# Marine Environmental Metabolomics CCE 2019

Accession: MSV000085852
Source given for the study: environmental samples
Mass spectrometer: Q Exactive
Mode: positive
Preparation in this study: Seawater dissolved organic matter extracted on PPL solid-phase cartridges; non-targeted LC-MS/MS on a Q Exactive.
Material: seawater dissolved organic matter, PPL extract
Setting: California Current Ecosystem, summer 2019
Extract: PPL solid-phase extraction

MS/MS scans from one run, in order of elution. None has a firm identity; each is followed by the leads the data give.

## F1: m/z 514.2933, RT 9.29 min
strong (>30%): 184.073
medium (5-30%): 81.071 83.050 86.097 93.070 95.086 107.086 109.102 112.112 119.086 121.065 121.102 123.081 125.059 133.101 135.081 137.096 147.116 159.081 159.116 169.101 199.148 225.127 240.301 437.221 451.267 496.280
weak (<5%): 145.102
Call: C26H45NO7P+; most likely C26H44NO7P as [M+H]+. No structure assigned. A better scan would help confirm this. (p = 0.75).
Fragment ions: 81.071 C6H9+; 83.050 C5H7O+; 86.097 C5H12N+; 93.070 C7H9+; 95.086 C7H11+; 107.086 C8H11+; 109.102 C8H13+; 112.112 C7H14N+; 119.086 C9H11+; 121.065 C8H9O+; 121.102 C9H13+; 123.081 C8H11O+; 125.059 C7H9O2+; 135.081 C9H11O+; 137.096 C9H13O+; 147.116 C11H15+; 159.081 C11H11O+; 169.101 C13H13+; 184.073 C5H15NO4P+; 199.148 C15H19+; 225.127 C16H17O+

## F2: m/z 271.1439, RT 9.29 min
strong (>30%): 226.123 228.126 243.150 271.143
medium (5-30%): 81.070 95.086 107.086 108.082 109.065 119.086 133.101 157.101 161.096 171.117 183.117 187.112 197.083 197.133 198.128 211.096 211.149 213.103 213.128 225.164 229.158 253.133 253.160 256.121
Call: C16H19N2O2+; most likely C16H18N2O2 as [M+H]+. No structure assigned. A better scan would help confirm this. (p = 0.90).
Fragment ions: 81.070 C6H9+ loss of C10H10N2O2; 95.086 C7H11+ loss of C9H8N2O2; 107.086 C8H11+ loss of C8H8N2O2; 108.082 C7H10N+ loss of C9H9NO2; 109.065 C7H9O+ loss of C9H10N2O; 119.086 C9H11+ loss of C7H8N2O2; 161.096 C11H13O+ loss of C5H6N2O; 171.117 C13H15+ loss of C3H4N2O2; 183.117 C14H15+ loss of C2H4N2O2; 187.112 C13H15O+ loss of C3H4N2O; 197.133 C15H17+ loss of CH2N2O2; 198.128 C14H16N+ loss of C2H3NO2; 213.103 C13H13N2O+ loss of C3H6O; 213.128 C15H17O+ loss of CH2N2O; 226.123 C15H16NO+ loss of CH3NO; 228.126 C14H16N2O+•; 243.150 C15H19N2O+ loss of CO; 256.121 C15H16N2O2+•; 271.143 C16H19N2O2+ precursor

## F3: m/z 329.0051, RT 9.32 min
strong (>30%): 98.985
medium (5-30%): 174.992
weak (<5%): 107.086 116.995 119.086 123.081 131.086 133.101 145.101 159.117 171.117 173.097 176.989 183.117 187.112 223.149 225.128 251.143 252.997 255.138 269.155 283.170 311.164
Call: Tentative composition C9H19Cl3O4P+. What was isolated is the M+2 isotope of that ion.

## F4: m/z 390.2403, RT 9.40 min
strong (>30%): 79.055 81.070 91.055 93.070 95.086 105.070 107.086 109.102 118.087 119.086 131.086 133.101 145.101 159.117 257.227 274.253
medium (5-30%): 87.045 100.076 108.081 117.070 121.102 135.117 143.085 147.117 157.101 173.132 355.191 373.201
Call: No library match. Ranked ion formulas (unconfirmed): C19H37NO5P+ (score 0.43, explains 91%). Fragments with one fitting formula: 159.117 C12H15+, 147.117 C11H15+, 135.117 C10H15+, 131.086 C10H11+, 121.102 C9H13+, 119.086 C9H11+, 118.087 C5H12NO2+, 117.070 C9H9+, 109.102 C8H13+, 108.081 C7H10N+, 107.086 C8H11+, 105.070 C8H9+, 100.076 C5H10NO+, 95.086 C7H11+, 93.070 C7H9+, 91.055 C7H7+, 87.045 C4H7O2+, 81.070 C6H9+, 79.055 C6H7+. Commonly read as 91.055 (benzyl or tropylium), though other structures fit.

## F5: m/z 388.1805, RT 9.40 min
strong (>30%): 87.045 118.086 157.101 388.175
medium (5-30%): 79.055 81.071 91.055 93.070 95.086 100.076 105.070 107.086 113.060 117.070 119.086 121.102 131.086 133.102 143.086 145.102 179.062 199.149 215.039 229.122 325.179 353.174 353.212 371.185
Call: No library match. Ranked ion formulas (unconfirmed): C20H32Cl2NO2+ (score 0.09, explains 80%). Fragments with one fitting formula: 143.086 C11H11+, 131.086 C10H11+, 121.102 C9H13+, 119.086 C9H11+, 118.086 C5H12NO2+, 117.070 C9H9+, 113.060 C6H9O2+, 107.086 C8H11+, 105.070 C8H9+, 100.076 C5H10NO+, 95.086 C7H11+, 93.070 C7H9+, 91.055 C7H7+, 87.045 C4H7O2+, 79.055 C6H7+.

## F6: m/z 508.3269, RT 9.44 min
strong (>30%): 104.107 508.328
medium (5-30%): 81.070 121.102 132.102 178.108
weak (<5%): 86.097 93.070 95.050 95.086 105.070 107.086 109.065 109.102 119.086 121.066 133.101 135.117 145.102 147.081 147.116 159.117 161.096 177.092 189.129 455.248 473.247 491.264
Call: [M+H]+ of C28H45NO7; a weak lead is CCC=CCC=CCC=CCC=CCC=CCC(=O)OCC(O)COC(OCC[N+](C)(C)C)C(=O)[O-] or something close to it. (p = 0.64).
Fragment ions: 81.070 C6H9+; 86.097 C5H12N+; 93.070 C7H9+; 95.086 C7H11+; 104.107 C5H14NO+; 107.086 C8H11+; 109.102 C8H13+; 121.102 C9H13+; 132.102 C6H14NO2+; 135.117 C10H15+; 159.117 C12H15+; 178.108 C7H16NO4+; 508.328 C28H46NO7+ precursor
Structure candidates for C28H45NO7 [M+H]+, most likely first: 64% CCC=CCC=CCC=CCC=CCC=CCC(=O)OCC(O)COC(OCC[N+](C)(C)C)C(=O)[O-]; 36% something else

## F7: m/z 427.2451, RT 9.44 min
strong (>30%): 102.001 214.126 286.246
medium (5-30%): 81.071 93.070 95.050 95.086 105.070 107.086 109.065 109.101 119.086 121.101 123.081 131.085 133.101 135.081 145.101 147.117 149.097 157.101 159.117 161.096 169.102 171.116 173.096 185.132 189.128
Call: Tentative composition C24H36NaO5+. The call may need more than this one scan. (p = 0.55).
Fragment ions: 81.071 C6H9+; 93.070 C7H9+; 95.050 C6H7O+; 95.086 C7H11+; 105.070 C8H9+; 107.086 C8H11+; 109.065 C7H9O+; 109.101 C8H13+; 119.086 C9H11+; 121.101 C9H13+; 123.081 C8H11O+; 131.085 C10H11+; 135.081 C9H11O+; 147.117 C11H15+; 149.097 C10H13O+; 159.117 C12H15+; 161.096 C11H13O+; 169.102 C13H13+; 171.116 C13H15+; 185.132 C14H17+; 189.128 C13H17O+

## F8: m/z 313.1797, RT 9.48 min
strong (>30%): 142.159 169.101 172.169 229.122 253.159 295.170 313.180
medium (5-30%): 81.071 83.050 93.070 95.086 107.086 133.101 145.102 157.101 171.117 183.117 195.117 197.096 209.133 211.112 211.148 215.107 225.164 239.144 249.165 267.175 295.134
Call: Tentative composition C20H25O3+. (p = 0.88).
Fragment ions: 81.071 C6H9+; 83.050 C5H7O+; 93.070 C7H9+; 95.086 C7H11+; 107.086 C8H11+; 169.101 C13H13+ loss of C7H12O3; 171.117 C13H15+ loss of C7H10O3; 183.117 C14H15+ loss of C6H10O3; 195.117 C15H15+ loss of C5H10O3; 197.096 C14H13O+ loss of C6H12O2; 209.133 C16H17+ loss of C4H8O3; 211.112 C15H15O+ loss of C5H10O2; 211.148 C16H19+ loss of C4H6O3; 215.107 C14H15O2+ loss of C6H10O; 225.164 C17H21+ loss of C3H4O3; 229.122 C15H17O2+ loss of C5H8O; 239.144 C17H19O+ loss of C3H6O2; 249.165 C19H21+ loss of CH2O2 + H2O; 253.159 C18H21O+ loss of C2H4O2; 267.175 C19H23O+ loss of CH2O2; 295.170 C20H23O2+ loss of H2O; 313.180 C20H25O3+ precursor

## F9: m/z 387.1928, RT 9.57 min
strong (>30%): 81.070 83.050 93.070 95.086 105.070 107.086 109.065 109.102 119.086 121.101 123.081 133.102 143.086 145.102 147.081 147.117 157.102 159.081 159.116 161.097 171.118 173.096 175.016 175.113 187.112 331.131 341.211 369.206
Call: C21H32KO4+; most likely C21H32O4 as [M+K]+. No structure assigned. A better scan would help confirm this. (p = 0.82).
Fragment ions: 81.070 C6H9+; 83.050 C5H7O+; 93.070 C7H9+; 95.086 C7H11+; 105.070 C8H9+; 107.086 C8H11+; 109.065 C7H9O+; 109.102 C8H13+; 119.086 C9H11+; 121.101 C9H13+; 123.081 C8H11O+; 143.086 C11H11+; 147.081 C10H11O+; 147.117 C11H15+; 159.081 C11H11O+; 159.116 C12H15+; 161.097 C11H13O+; 171.118 C13H15+; 175.016 C8H8KO2+; 175.113 C12H15O+; 187.112 C13H15O+; 331.131 C17H24KO4+ loss of C4H8

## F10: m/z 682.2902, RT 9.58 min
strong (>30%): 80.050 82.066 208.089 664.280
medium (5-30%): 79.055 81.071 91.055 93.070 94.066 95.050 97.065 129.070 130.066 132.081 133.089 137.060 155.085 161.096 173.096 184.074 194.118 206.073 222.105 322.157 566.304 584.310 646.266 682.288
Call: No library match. No confident formula. Fragments with one fitting formula: 137.060 C8H9O2+, 132.081 C9H10N+, 130.066 C9H8N+, 129.070 C10H9+, 97.065 C6H9O+, 95.050 C6H7O+, 94.066 C6H8N+, 93.070 C7H9+, 91.055 C7H7+, 82.066 C5H8N+, 81.071 C6H9+, 80.050 C5H6N+, 79.055 C6H7+.

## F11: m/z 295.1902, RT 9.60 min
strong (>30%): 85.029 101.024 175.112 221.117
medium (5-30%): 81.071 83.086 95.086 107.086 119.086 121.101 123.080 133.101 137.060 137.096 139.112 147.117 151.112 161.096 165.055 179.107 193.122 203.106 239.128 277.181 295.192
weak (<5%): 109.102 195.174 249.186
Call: C17H27O4+; most likely C17H26O4 as [M+H]+. No structure assigned. (p = 0.85).
Fragment ions: 81.071 C6H9+; 83.086 C6H11+; 85.029 C4H5O2+; 95.086 C7H11+; 101.024 C4H5O3+ loss of C13H22O; 107.086 C8H11+ loss of C9H16O4; 109.102 C8H13+ loss of C9H14O4; 119.086 C9H11+ loss of C8H16O4; 121.101 C9H13+ loss of C8H14O4; 123.080 C8H11O+ loss of C9H16O3; 137.060 C8H9O2+ loss of C9H18O2; 137.096 C9H13O+ loss of C8H14O3; 139.112 C9H15O+ loss of C8H12O3; 147.117 C11H15+ loss of C6H12O4; 151.112 C10H15O+ loss of C7H12O3; 161.096 C11H13O+ loss of C6H14O3; 165.055 C9H9O3+ loss of C8H18O; 175.112 C12H15O+ loss of C5H12O3; 179.107 C11H15O2+ loss of C6H12O2; 193.122 C12H17O2+ loss of C5H10O2; 195.174 C13H23O+ loss of C4H4O3; 221.117 C13H17O3+ loss of C4H10O; 239.128 C13H19O4+ loss of C4H8; 249.186 C16H25O2+ loss of CH2O2; 277.181 C17H25O3+ loss of H2O; 295.192 C17H27O4+ precursor

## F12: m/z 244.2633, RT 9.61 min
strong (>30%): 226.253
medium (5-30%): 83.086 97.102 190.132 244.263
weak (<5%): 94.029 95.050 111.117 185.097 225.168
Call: Tentatively the lipid SPB 15:0;O (C15H33NO, [M+H]+). (p = 0.59).
Fragment ions: 83.086 C6H11+ loss of C9H23NO; 97.102 C7H13+ loss of C8H21NO; 226.253 C15H32N+ loss of H2O; 244.263 C15H34NO+ precursor

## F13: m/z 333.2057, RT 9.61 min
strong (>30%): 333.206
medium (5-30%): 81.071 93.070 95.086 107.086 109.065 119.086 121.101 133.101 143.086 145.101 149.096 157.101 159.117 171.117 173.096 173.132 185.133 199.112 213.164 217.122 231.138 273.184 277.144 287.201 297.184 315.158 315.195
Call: The ion is C20H29O4+. (p = 1.00).
Fragment ions: 81.071 C6H9+; 93.070 C7H9+; 95.086 C7H11+; 107.086 C8H11+; 109.065 C7H9O+; 119.086 C9H11+; 121.101 C9H13+; 143.086 C11H11+ loss of C9H18O4; 149.096 C10H13O+ loss of C10H16O3; 159.117 C12H15+ loss of C8H14O4; 171.117 C13H15+ loss of C7H14O4; 173.132 C13H17+ loss of C7H12O4; 185.133 C14H17+ loss of C6H12O4; 199.112 C14H15O+ loss of C6H14O3; 213.164 C16H21+ loss of C4H8O4; 217.122 C14H17O2+ loss of C6H12O2; 231.138 C15H19O2+ loss of C5H10O2; 277.144 C16H21O4+ loss of C4H8; 287.201 C19H27O2+ loss of CH2O2; 333.206 C20H29O4+ precursor

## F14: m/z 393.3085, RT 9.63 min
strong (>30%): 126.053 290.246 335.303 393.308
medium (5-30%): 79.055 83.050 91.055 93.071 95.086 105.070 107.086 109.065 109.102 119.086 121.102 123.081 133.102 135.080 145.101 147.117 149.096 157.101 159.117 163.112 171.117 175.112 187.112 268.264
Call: Tentative composition C21H42N2NaO3+. (p = 0.71).
Fragment ions: 79.055 C6H7+; 83.050 C5H7O+; 91.055 C7H7+; 93.071 C7H9+; 95.086 C7H11+; 105.070 C8H9+; 107.086 C8H11+; 109.065 C7H9O+; 109.102 C8H13+; 119.086 C9H11+; 121.102 C9H13+; 123.081 C8H11O+; 126.053 C4H9NNaO2+; 135.080 C9H11O+; 147.117 C11H15+; 149.096 C10H13O+; 159.117 C12H15+; 163.112 C11H15O+; 171.117 C13H15+; 175.112 C12H15O+; 187.112 C13H15O+; 268.264 C17H34NO+ loss of C4H8NNaO2; 290.246 C17H33NNaO+ loss of C4H9NO2; 393.308 C21H42N2NaO3+ precursor

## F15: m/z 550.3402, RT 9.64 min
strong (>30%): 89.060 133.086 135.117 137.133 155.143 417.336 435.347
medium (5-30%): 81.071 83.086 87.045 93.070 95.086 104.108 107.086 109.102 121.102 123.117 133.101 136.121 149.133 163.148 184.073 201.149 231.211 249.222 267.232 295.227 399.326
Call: C27H52NO8S+; most likely C27H48O8S as [M+NH4]+. No structure assigned. (p = 0.86).
Fragment ions: 81.071 C6H9+; 83.086 C6H11+; 87.045 C4H7O2+; 93.070 C7H9+; 95.086 C7H11+; 107.086 C8H11+; 109.102 C8H13+; 121.102 C9H13+; 123.117 C9H15+; 135.117 C10H15+; 137.133 C10H17+; 149.133 C11H17+; 155.143 C10H19O+; 163.148 C12H19+; 184.073 C9H12O4+•; 201.149 C11H21O3+; 231.211 C17H27+; 249.222 C17H29O+; 267.232 C17H31O2+; 295.227 C18H31O3+

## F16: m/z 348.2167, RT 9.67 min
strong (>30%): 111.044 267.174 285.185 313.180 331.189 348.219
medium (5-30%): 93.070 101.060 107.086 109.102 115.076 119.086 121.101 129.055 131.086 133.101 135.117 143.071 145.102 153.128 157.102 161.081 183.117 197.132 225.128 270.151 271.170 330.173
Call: C20H30NO4+; most likely C20H26O4 as [M+NH4]+. No structure assigned. (p = 0.70).
Fragment ions: 93.070 C7H9+; 101.060 C5H9O2+; 107.086 C8H11+; 109.102 C8H13+; 111.044 C6H7O2+; 115.076 C6H11O2+; 119.086 C9H11+; 121.101 C9H13+; 129.055 C6H9O3+; 131.086 C10H11+; 135.117 C10H15+; 143.071 C7H11O3+; 153.128 C10H17O+ loss of C10H13NO3; 161.081 C7H13O4+ loss of C13H17N; 183.117 C14H15+ loss of C6H15NO4; 197.132 C15H17+ loss of C5H13NO4; 267.174 C19H23O+ loss of CH7NO3; 271.170 C18H23O2+ loss of C2H7NO2; 348.219 C20H30NO4+ precursor

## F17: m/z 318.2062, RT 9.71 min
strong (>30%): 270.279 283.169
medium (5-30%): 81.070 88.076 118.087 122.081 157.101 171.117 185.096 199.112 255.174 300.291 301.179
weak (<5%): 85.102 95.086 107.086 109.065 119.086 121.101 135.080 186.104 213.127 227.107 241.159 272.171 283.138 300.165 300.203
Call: The ion is C19H28NO3+.

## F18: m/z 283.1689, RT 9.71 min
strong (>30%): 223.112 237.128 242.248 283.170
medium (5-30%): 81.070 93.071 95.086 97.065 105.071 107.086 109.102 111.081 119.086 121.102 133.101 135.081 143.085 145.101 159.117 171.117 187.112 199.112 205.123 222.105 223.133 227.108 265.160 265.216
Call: The ion is C19H23O2+. (p = 1.00).
Fragment ions: 81.070 C6H9+; 93.071 C7H9+ loss of C12H14O2; 95.086 C7H11+ loss of C12H12O2; 97.065 C6H9O+ loss of C13H14O; 105.071 C8H9+ loss of C11H14O2; 107.086 C8H11+ loss of C11H12O2; 109.102 C8H13+ loss of C11H10O2; 111.081 C7H11O+ loss of C12H12O; 119.086 C9H11+ loss of C10H12O2; 121.102 C9H13+ loss of C10H10O2; 135.081 C9H11O+ loss of C10H12O; 143.085 C11H11+ loss of C8H12O2; 159.117 C12H15+ loss of C7H8O2; 171.117 C13H15+ loss of C6H8O2; 187.112 C13H15O+ loss of C6H8O; 199.112 C14H15O+ loss of C5H8O; 205.123 C13H17O2+ loss of C6H6; 222.105 C16H14O+•; 223.112 C16H15O+ loss of C3H8O; 227.108 C15H15O2+ loss of C4H8; 237.128 C17H17O+ loss of C2H6O; 265.160 C19H21O+ loss of H2O; 283.170 C19H23O2+ precursor

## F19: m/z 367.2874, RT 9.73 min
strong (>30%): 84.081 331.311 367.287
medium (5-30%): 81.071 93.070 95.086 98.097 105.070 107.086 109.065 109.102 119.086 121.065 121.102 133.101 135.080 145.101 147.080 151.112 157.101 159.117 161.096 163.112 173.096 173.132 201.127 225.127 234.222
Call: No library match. No confident formula. Neutral losses: HCl to 331.311. Fragments with one fitting formula: 163.112 C11H15O+, 159.117 C12H15+, 135.080 C9H11O+, 121.102 C9H13+, 121.065 C8H9O+, 119.086 C9H11+, 109.102 C8H13+, 109.065 C7H9O+, 107.086 C8H11+, 105.070 C8H9+, 98.097 C6H12N+, 95.086 C7H11+, 93.070 C7H9+, 84.081 C5H10N+. Commonly read as 84.081 (lysine or pipecolate immonium), though other structures fit.
